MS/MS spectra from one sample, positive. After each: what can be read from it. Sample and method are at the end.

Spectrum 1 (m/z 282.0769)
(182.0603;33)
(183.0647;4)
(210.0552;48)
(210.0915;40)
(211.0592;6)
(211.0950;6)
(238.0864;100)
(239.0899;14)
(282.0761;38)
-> Best ion formula, uncertain: C16H12NO4+. It comes off at 0.7 min.
Fragment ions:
  282.0761: precursor
  238.0864: C15H12NO2+ (CO2 lost)
  210.0915: C14H12NO+ (C2O3 lost)
  210.0552: C13H8NO2+ (C3H4O2 lost)
  182.0603: C12H8NO+

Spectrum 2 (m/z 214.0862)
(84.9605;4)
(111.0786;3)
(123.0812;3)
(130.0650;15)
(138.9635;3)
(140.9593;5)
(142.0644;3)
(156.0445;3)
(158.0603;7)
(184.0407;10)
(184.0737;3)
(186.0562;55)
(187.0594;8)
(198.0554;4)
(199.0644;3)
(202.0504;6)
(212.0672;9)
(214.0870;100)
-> Ion C13H12NO2+, likely [M+H]+ of C13H11NO2; structure open. It comes off at 1.3 min.
Fragment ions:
  214.0870: precursor
  198.0554: C12H8NO2+ (CH4 lost)
  186.0562: C11H8NO2+ (C2H4 lost)
  184.0737: C12H10NO+ (CH2O lost)
  184.0407: C11H6NO2+ (C2H6 lost)
  158.0603: C10H8NO+ (C3H4O lost)
  156.0445: C10H6NO+ (C3H6O lost)
  142.0644: C10H8N+ (C3H4O2 lost)
  130.0650: C9H8N+ (C4H4O2 lost)
Ranked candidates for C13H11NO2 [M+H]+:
  0.32 O=Cc1cc2cccc3c2n(c1=O)CCC3
  0.68 none of these

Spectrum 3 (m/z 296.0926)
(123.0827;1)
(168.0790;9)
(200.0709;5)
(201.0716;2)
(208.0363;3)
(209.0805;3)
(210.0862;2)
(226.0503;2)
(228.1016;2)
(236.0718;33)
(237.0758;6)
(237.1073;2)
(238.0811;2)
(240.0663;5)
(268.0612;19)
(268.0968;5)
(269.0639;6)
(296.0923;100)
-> Best ion formula, uncertain: C17H14NO4+. It comes off at 1.8 min.
Fragment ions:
  296.0923: precursor
  268.0968: C16H14NO3+ (CO lost)
  268.0612: C15H10NO4+ (C2H4 lost)
  240.0663: C14H10NO3+ (C3H4O lost)
  236.0718: C15H10NO2+ (C2H4O2 lost)
  226.0503: C13H8NO3+ (C4H6O lost)
  200.0709: C12H10NO2+ (C5H4O2 lost)
  168.0790: C12H10N+

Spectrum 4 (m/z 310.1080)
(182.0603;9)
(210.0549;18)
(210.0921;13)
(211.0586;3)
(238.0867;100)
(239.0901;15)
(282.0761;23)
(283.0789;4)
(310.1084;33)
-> Best ion formula, uncertain: C18H16NO4+. It comes off at 3.5 min.
Fragment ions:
  310.1084: precursor
  282.0761: C16H12NO4+ (C2H4 lost)
  238.0867: C15H12NO2+ (C3H4O2 lost)
  210.0921: C14H12NO+
  210.0549: C13H8NO2+
  182.0603: C12H8NO+

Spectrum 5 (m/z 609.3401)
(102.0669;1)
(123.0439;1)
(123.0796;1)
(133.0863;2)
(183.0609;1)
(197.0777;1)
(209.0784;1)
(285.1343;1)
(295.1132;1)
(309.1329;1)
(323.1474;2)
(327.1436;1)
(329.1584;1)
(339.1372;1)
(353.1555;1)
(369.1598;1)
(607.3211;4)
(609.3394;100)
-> Best ion formula, uncertain: C34H50NaO8+. Another ion of the same compound would help confirm this. It comes off at 3.9 min.
Fragment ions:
  609.3394: precursor
  353.1555: C16H26NaO7+
  285.1343: C14H21O6+

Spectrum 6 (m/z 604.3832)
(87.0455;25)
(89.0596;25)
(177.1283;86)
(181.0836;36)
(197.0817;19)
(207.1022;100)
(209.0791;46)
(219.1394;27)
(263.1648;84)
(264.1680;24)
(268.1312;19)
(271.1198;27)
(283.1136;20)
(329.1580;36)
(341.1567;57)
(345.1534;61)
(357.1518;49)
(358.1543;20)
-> Best ion formula, uncertain: C34H54NO8+. It comes off at 4.1 min.
Fragment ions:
  357.1518: C17H25O8+
  345.1534: C16H25O8+
  341.1567: C17H25O7+
  329.1580: C16H25O7+
  283.1136: C21H15O+
  268.1312: C17H18NO2+
  263.1648: C16H23O3+
  219.1394: C14H19O2+
  207.1022: C12H15O3+
  177.1283: C12H17O+
  87.0455: C4H7O2+

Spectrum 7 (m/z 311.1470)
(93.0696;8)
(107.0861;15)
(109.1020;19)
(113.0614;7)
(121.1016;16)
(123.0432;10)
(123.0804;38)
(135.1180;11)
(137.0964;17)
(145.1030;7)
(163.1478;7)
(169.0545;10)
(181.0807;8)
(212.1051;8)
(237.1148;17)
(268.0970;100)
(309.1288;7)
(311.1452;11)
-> Best ion formula, uncertain: C14H24NaO6+. This spectrum alone may not be enough to confirm it. It comes off at 6.2 min.
Fragment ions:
  311.1452: precursor
  163.1478: C12H19+
  135.1180: C10H15+
  113.0614: C6H9O2+
  109.1020: C8H13+
  107.0861: C8H11+
  93.0696: C7H9+

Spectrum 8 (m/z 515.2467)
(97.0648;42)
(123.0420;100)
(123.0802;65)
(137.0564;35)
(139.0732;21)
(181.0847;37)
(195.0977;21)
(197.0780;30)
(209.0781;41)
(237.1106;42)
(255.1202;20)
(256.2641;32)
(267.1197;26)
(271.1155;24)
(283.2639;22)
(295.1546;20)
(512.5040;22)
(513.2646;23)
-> Best ion formula, uncertain: C21H35N6O9+. This spectrum alone may not be enough to confirm it. It comes off at 7.8 min.
Fragment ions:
  97.0648: C6H9O+

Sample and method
Sample origin: Homo sapiens
Mass spectrometer: maXis
Sample metadata: extract: 90% ethanol, resuspended in 50% methanol; run type: standard; method: C18 RP-UHPLC, positive ESI, Bruker maXis Impact HD
Title: feeding study
